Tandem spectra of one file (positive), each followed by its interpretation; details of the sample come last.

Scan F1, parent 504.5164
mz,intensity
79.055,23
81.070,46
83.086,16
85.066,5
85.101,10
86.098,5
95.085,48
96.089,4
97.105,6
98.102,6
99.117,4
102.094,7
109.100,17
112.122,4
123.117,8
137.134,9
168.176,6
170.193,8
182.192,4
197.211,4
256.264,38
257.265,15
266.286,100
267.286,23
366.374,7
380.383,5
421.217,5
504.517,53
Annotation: [M+H]+ of C34H65NO; a weak lead is N-[(9Z,12Z)-octadeca-9,12-dienyl]hexadecanamide, CCCCCC=CCC=CCCCCCCCCNC(=O)CCCCCCCCCCCCCCC or something close to it. It comes off at 6.7 min.
Possible structures for C34H65NO [M+H]+ (probability): N-[(9Z,12Z)-octadeca-9,12-dienyl]hexadecanamide, CCCCCC=CCC=CCCCCCCCCNC(=O)CCCCCCCCCCCCCCC, p=0.60; other, p=0.40
Assigned peaks: 79.055 C6H7+; 81.070 C6H9+; 83.086 C6H11+; 85.066 C5H9O+; 85.101 C6H13+; 86.098 C5H12N+; 95.085 C7H11+; 99.117 C7H15+; 109.100 C8H13+; 123.117 C9H15+; 137.134 C10H17+; 168.176 C11H22N+; 182.192 C12H24N+; 256.264 C16H34NO+; 266.286 C18H36N+; 366.374 C24H48NO+ loss of C10H18; 504.517 precursor

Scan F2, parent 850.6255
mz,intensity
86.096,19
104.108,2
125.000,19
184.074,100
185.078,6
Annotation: Ion formula probably C49H87NO8P+. It comes off at 6.7 min.

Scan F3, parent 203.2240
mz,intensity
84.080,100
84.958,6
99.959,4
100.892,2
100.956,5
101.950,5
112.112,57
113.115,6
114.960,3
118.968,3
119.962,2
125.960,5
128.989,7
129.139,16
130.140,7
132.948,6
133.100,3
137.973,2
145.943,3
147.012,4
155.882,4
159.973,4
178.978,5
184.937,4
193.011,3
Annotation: [M+H]+ of C10H26N4; probably Spermine, NCCCNCCCCNCCCN or a near isomer. It comes off at 9.2 min.
Possible structures for C10H26N4 [M+H]+ (probability): Spermine, NCCCNCCCCNCCCN, p=0.42; other, p=0.58
Assigned peaks: 84.080 C5H10N+ loss of C5H17N3; 129.139 C7H17N2+ loss of C3H10N2

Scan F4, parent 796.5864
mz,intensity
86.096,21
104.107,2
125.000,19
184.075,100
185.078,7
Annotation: Ion formula probably C45H83NO8P+. Likely class: Glycerophospholipids. This scan alone may not settle the call. It comes off at 5.8 min.
Assigned peaks: 86.096 C5H12N+

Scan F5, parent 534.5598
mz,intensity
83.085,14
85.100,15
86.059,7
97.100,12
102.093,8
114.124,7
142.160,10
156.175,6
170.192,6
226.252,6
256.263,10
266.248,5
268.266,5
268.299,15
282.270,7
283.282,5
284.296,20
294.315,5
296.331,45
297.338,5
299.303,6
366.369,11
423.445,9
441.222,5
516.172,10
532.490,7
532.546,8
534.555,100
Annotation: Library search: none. Ranked ion formulas (unconfirmed): C36H72NO+ (score 0.67, explains 74%). Assuming C36H72NO+: main product ions: 296.331 C20H42N+, 294.315 C20H40N+, 284.296 C18H38NO+, 268.299 C18H38N+, 268.266 C17H34NO+, 266.248 C17H32NO+, 256.263 C16H34NO+, 226.252 C15H32N+, 170.192 C11H24N+, 156.175 C10H22N+, 142.160 C9H20N+, 102.093 C5H12NO+, 97.100 C7H13+, 86.059 C4H8NO+, 85.100 C6H13+, 83.085 C6H11+. It comes off at 7.5 min.

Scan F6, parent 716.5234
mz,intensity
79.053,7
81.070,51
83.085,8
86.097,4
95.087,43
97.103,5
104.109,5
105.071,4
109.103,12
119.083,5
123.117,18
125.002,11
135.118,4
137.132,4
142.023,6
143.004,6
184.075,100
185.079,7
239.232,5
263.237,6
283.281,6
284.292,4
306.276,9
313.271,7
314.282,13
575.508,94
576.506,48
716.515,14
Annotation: The ion is C39H75NO8P+. This scan alone may not settle the call. It comes off at 5.8 min.
Assigned peaks: 79.053 C6H7+; 81.070 C6H9+; 83.085 C6H11+; 86.097 C5H12N+; 95.087 C7H11+; 97.103 C7H13+; 104.109 C5H14NO+; 105.071 C8H9+; 109.103 C8H13+; 123.117 C9H15+; 135.118 C10H15+; 137.132 C10H17+; 263.237 C18H31O+; 284.292 C18H38NO+; 306.276 C20H36NO+; 313.271 C19H37O3+; 575.508 C37H67O4+ loss of C2H8NO4P

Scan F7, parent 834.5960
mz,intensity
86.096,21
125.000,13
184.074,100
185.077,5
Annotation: A weak lead: PC 36:2;O3, C44H84NO11P, [M+H]+. It comes off at 8.1 min.
Assigned peaks: 86.096 C5H12N+

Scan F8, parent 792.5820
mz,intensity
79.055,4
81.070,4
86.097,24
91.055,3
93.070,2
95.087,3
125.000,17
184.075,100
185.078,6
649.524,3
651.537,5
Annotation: Probably PC O-38:6, C46H82NO7P, as [M+H]+. It comes off at 5.9 min.
Assigned peaks: 79.055 C6H7+; 81.070 C6H9+; 86.097 C5H12N+

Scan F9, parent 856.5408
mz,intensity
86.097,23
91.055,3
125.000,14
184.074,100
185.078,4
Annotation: Ion formula probably C43H80NNaO12P+. This ion alone may not settle the call. It comes off at 4.5 min.
Assigned peaks: 86.097 C5H12N+

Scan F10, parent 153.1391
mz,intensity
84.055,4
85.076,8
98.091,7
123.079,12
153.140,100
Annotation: The ion is C9H17N2+. This scan alone may not settle the call. It comes off at 8.3 min.

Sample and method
Organism: Mus musculus
Instrument: maXis
Material: heart tissue
Health: uninfected control
Data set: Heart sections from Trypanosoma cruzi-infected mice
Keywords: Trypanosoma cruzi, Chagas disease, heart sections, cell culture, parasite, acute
